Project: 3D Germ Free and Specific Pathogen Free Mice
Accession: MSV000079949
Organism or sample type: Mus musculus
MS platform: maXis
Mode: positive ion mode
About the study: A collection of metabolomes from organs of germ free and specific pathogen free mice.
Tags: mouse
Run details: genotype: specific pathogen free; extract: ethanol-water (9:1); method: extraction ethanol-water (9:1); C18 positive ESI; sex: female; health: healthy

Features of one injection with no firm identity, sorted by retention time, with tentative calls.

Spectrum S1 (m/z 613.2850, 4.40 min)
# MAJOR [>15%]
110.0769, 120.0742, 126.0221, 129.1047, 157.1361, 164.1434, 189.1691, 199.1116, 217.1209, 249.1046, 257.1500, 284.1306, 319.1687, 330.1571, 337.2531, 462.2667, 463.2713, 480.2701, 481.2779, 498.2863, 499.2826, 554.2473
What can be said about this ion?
Ion formula probably C26H49N2O10S2+. A better scan would help confirm this.
Ranked candidates for C26H45NO10S2 [M+NH4]+: 3-Sulfocholyltaurine, CC(CCC(=O)NCCS(=O)(=O)O)C1CCC2C3C(O)CC4CC(OS(=O)(=O)O)CCC4(C)C3CC(O)C12C: 0.13 | CC(CCC(=O)NCCS(=O)(=O)O)C1CCC2C3C(OS(=O)(=O)O)CC4CC(O)CCC4(C)C3CC(O)C12C: 0.05 | none of these: 0.82

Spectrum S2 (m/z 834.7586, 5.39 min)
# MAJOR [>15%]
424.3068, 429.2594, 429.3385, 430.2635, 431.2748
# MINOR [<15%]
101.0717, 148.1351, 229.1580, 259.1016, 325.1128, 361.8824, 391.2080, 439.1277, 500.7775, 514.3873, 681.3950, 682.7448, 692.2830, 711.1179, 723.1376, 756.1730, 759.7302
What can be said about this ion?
Mass differences fit C2H5NO2 to 759.7302. Fragments with one fitting formula: 101.0717 C4H9N2O+.

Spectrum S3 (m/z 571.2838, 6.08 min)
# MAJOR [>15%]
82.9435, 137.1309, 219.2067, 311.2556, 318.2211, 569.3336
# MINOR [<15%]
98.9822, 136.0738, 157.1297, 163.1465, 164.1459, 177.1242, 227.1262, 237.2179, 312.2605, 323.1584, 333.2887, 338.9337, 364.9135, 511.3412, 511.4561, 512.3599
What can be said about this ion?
Unknown.

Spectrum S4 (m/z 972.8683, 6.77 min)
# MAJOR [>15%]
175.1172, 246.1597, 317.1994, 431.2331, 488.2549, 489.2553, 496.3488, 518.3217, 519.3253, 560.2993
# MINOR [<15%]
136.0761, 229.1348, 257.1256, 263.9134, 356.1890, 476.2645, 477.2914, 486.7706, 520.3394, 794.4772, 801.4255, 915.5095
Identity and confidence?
Fragments with one fitting formula: 136.0761 C8H10NO+.

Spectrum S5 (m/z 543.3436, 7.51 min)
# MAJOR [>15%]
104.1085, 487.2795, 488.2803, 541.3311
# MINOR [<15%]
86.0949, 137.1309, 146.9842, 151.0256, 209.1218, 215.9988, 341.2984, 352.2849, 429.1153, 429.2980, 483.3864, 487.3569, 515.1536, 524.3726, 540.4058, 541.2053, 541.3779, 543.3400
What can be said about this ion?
Mass differences fit C4H8 to 487.2795.

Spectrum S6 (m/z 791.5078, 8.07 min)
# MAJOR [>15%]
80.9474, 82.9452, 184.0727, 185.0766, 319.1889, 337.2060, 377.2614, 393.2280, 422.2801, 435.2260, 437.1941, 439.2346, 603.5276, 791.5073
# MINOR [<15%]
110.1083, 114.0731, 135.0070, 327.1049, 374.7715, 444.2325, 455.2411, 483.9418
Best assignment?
Unknown.

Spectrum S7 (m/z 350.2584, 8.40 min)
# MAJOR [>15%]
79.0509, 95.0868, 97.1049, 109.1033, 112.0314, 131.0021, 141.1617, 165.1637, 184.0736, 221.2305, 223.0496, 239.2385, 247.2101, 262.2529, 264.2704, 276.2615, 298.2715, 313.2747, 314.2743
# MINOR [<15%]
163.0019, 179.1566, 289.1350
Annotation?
Fragments with one fitting formula: 165.1637 C12H21+.
